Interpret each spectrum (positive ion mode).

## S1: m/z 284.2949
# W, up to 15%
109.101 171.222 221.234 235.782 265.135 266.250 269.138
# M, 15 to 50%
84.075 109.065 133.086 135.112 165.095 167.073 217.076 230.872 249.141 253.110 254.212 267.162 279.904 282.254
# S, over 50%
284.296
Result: Tentative composition C18H38NO+. A better scan would help confirm this. Much of the strong signal is not assigned to this ion. RT 8.6 min.

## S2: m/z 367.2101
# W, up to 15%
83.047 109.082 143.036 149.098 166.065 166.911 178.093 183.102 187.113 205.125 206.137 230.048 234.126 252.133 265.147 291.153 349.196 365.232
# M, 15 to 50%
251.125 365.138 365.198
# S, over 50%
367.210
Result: Tentative composition C18H32NaO6+. This ion alone may not settle the call. RT 3.4 min.

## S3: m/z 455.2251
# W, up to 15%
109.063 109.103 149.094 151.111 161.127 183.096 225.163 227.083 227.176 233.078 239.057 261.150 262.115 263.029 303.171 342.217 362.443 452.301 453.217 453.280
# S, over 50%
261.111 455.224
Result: Tentative composition C21H36NaO9+. This ion alone may not settle the call. RT 4.5 min.

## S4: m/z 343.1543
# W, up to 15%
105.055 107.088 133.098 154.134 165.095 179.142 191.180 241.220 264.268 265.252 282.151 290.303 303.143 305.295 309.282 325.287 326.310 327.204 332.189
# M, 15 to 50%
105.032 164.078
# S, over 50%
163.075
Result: [M+H]+ of C20H22O5; probably Di(propylene glycol) dibenzoate, CC(COCC(C)OC(=O)c1ccccc1)OC(=O)c1ccccc1 or a near isomer. Estimated probability 0.75. RT 7.4 min.
Candidates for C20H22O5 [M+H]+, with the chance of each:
  Di(propylene glycol) dibenzoate, CC(COCC(C)OC(=O)c1ccccc1)OC(=O)c1ccccc1, p=43%
  3-(3-benzoyloxypropoxy)propyl benzoate, O=C(OCCCOCCCOC(=O)c1ccccc1)c1ccccc1, p=5%
  2-(2-benzoyloxypropoxy)propyl benzoate, CC(COC(=O)c1ccccc1)OCC(C)OC(=O)c1ccccc1, p=5%
  other, p=47%
Peaks:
  163.075 C10H11O2+
  107.088 C8H11+
  105.055 C4H9O3+

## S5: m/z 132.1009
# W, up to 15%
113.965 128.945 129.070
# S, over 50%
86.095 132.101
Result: Precursor loses CH2O2 to 86.095. Fragments with one fitting formula: 86.095 C5H12N+. RT 4.4 min.

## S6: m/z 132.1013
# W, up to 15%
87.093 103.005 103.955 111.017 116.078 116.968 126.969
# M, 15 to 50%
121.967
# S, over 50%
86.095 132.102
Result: Precursor loses CH2O2 to 86.095. Fragments with one fitting formula: 87.093 C4H11N2+. RT 9.1 min.

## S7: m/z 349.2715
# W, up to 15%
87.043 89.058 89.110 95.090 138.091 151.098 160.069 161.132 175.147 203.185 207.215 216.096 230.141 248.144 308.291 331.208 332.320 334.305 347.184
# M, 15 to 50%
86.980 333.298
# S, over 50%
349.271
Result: Tentative composition C20H38NaO3+. This ion alone may not settle the call. RT 7.9 min.

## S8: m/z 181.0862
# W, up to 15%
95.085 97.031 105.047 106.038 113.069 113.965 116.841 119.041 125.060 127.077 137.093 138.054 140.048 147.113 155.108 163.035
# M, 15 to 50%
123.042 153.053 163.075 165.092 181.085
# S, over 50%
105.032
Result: Tentative composition C10H13O3+. This ion alone may not settle the call. RT 3.5 min.

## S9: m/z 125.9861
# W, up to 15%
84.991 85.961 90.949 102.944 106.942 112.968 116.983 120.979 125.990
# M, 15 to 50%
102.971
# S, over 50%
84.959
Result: Reads as inorganic or metal-containing ion. A better scan would help confirm this. Estimated probability 0.51. RT 10.0 min.

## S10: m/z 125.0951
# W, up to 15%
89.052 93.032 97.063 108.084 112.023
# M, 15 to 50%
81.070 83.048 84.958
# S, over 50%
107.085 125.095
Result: Tentative composition C6H14NaO+. RT 2.5 min.

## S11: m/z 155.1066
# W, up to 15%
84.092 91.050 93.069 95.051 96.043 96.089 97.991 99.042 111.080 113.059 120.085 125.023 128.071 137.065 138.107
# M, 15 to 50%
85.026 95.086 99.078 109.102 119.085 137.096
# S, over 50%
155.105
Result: Precursor loses H2O to 137.096, 2 H2O to 119.085, CH2O2 to 109.102, C2H4O2 to 95.086. RT 3.8 min.

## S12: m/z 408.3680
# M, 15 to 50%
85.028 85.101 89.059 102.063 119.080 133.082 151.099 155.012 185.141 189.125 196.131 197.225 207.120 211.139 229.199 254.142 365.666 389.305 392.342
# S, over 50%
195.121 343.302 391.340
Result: Tentative composition C22H50NO5+. A better scan would help confirm this. RT 7.4 min.

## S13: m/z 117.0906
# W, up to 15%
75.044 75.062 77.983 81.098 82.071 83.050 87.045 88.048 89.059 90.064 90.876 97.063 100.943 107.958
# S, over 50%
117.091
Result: The ion is C6H13O2+. A better scan would help confirm this. RT 3.4 min.

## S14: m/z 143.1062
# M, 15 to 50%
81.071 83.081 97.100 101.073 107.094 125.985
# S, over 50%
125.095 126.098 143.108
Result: Tentative composition C8H15O2+. A better scan would help confirm this. RT 3.9 min.

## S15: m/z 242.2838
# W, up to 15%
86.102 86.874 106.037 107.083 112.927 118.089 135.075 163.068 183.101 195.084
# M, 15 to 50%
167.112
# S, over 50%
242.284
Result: Tentative composition C16H36N+. A better scan would help confirm this. RT 7.7 min.

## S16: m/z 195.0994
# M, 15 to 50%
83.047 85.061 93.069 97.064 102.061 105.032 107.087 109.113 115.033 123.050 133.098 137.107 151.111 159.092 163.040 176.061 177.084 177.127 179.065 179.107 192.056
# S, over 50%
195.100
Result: Tentative composition C9H16NaO3+. This ion alone may not settle the call. RT 3.8 min.

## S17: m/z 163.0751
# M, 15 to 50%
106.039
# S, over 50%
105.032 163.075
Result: The ion is C10H11O2+. A better scan would help confirm this. RT 7.6 min.

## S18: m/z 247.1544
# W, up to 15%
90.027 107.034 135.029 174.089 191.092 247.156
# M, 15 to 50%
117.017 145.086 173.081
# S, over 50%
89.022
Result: The ion is C12H23O5+. A better scan would help confirm this. RT 4.9 min.

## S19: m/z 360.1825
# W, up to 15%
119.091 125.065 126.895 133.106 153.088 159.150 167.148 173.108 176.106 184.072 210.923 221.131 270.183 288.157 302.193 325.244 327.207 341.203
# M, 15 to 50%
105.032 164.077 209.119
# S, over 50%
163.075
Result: Tentatively Di(propylene glycol) dibenzoate, CC(COCC(C)OC(=O)c1ccccc1)OC(=O)c1ccccc1 or a related isomer (C20H22O5, [M+NH4]+). A better scan would help confirm this. Estimated probability 0.58. RT 4.8 min.
Candidates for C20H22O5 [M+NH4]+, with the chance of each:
  Di(propylene glycol) dibenzoate, CC(COCC(C)OC(=O)c1ccccc1)OC(=O)c1ccccc1, p=26%
  2-(2-benzoyloxypropoxy)propyl benzoate, CC(COC(=O)c1ccccc1)OCC(C)OC(=O)c1ccccc1, p=9%
  2-(1-benzoyloxypropan-2-yloxy)propyl benzoate, CC(COC(=O)c1ccccc1)OC(C)COC(=O)c1ccccc1, p=8%
  3-(3-benzoyloxypropoxy)propyl benzoate, O=C(OCCCOCCCOC(=O)c1ccccc1)c1ccccc1, p=6%
  other, p=51%
Peaks:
  209.119 C12H17O3+
  163.075 C10H11O2+

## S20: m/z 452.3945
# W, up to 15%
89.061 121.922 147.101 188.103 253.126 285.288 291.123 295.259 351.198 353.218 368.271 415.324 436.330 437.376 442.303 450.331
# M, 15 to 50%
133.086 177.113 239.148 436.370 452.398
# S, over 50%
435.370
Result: Precursor loses NH3 to 435.370. Fragments with one fitting formula: 89.061 C4H9O2+. RT 7.1 min.

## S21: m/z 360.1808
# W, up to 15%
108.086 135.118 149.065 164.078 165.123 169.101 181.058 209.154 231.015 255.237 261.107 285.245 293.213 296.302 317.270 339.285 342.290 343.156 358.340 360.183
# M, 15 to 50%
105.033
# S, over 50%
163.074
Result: Tentative composition C20H26NO5+. A better scan would help confirm this. RT 5.9 min.

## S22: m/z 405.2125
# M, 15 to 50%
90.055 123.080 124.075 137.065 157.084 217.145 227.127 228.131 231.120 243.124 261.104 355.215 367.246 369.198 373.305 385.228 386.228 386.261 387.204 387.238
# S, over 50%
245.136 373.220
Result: Tentative composition C19H33O9+. A better scan would help confirm this. RT 4.0 min.

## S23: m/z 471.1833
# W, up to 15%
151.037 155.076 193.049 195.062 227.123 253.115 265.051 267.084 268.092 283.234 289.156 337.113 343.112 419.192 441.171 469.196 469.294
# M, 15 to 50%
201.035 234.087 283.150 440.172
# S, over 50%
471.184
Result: Tentative composition C20H32NaO11+. The call may need more than this one scan. RT 2.5 min.

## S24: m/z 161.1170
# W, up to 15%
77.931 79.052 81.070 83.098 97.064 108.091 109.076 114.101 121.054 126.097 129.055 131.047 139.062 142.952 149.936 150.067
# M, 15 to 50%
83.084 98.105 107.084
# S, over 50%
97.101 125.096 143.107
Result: Tentative composition C8H17O3+. A better scan would help confirm this. Estimated probability 0.83. RT 2.8 min.
Peaks:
  143.107 C8H15O2+
  125.096 C8H13O+
  97.101 C7H13+
  97.064 C6H9O+
  81.070 C6H9+

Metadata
Sample origin: Homo sapiens
Instrument: maXis
Preparation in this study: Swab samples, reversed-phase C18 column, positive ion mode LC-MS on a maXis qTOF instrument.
Study design: Skin and body-site metabolomes of human volunteers (surfers) sampled at several body sites. Each volunteer was swabbed at up to nine body sites, allowing comparison of metabolite profiles between body sites.
Sample metadata: material: swab, mouth; method: C18 column, positive mode, maXis
Dataset: Surferbiome Morocco
